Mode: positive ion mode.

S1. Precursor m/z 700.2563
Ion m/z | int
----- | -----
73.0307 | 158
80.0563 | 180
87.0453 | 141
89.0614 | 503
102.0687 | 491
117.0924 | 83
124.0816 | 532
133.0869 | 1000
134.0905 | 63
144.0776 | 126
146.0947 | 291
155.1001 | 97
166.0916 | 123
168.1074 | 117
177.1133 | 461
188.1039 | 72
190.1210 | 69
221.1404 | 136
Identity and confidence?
By mass alone: 144.0776 C5H10N3O2+. No confident formula. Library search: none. Retention 5.9 min.

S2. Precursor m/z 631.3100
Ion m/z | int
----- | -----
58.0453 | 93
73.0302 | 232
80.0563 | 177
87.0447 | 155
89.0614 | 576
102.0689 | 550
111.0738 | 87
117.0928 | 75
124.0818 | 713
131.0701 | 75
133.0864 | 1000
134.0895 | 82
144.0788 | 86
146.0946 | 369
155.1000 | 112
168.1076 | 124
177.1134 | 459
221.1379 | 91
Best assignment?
By mass alone: 133.0864 C6H13O3+, 131.0701 C6H11O3+, 87.0447 C4H7O2+. No confident formula. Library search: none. Retention 5.9 min.

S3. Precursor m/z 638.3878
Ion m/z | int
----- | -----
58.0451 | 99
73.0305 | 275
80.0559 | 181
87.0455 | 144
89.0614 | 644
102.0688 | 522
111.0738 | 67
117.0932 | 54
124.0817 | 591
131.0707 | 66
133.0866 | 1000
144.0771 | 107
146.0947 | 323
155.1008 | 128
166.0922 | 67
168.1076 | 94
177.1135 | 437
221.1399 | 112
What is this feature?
By mass alone: 144.0771 C5H10N3O2+, 133.0866 C6H13O3+, 131.0707 C6H11O3+. No confident formula. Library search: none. Retention 5.9 min.

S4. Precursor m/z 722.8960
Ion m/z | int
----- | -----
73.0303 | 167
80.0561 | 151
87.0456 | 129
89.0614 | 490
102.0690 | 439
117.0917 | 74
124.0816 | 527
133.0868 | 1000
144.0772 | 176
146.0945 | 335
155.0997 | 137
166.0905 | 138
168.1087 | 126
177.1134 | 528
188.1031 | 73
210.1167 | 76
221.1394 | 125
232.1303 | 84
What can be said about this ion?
By mass alone: 144.0772 C5H10N3O2+, 117.0917 C6H13O2+. No confident formula. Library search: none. Retention 5.9 min.

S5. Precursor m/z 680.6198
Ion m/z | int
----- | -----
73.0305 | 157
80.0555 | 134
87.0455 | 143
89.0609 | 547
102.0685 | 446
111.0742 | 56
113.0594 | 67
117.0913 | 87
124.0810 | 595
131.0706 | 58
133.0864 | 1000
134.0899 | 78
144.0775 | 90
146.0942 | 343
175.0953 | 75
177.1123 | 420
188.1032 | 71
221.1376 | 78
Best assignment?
By mass alone: 144.0775 C5H10N3O2+, 133.0864 C6H13O3+, 131.0706 C6H11O3+, 117.0913 C6H13O2+. No confident formula. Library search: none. Retention 6.0 min.

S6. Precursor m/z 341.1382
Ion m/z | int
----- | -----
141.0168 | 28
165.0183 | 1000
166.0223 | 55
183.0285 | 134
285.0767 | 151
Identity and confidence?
Likely 6-Prenylnaringenin, CC(C)=CCc1c(O)cc2c(c1O)C(=O)CC(c1ccc(O)cc1)O2 or a close isomer (C20H20O5, [M+H]+). Confidence 0.88. Retention 6.5 min.
Fragment ions: 165.0183 = C8H5O4+; 183.0285 = C8H7O5+; 285.0767 = C16H13O5+ loss of C4H8
Structure candidates for C20H20O5 [M+H]+, most likely first: 30% 8-Prenylnaringenin, CC(C)=CCc1c(O)cc(O)c2c1OC(c1ccc(O)cc1)CC2=O; 21% 6-Prenylnaringenin, CC(C)=CCc1c(O)cc2c(c1O)C(=O)CC(c1ccc(O)cc1)O2; 49% other

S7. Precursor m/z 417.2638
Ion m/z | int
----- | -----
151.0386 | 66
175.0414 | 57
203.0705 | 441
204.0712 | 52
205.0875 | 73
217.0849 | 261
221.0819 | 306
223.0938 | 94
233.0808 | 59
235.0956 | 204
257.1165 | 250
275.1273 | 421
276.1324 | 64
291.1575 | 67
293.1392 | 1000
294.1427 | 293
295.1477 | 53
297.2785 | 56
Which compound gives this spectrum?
Best ion formula, uncertain: C25H37O5+. This ion alone may not settle the call. Confidence 0.62. Retention 7.7 min.
Fragment ions: 151.0386 = C8H7O3+; 203.0705 = C12H11O3+; 221.0819 = C12H13O4+; 233.0808 = C13H13O4+; 293.1392 = C16H21O5+

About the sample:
Source given for the study: food metagenome
Acquired on: maXis
Material: beverage
Method: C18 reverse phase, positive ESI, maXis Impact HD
Extract: ethanol-water
Title: GFOP - Food - Plate1-26;28
Accession: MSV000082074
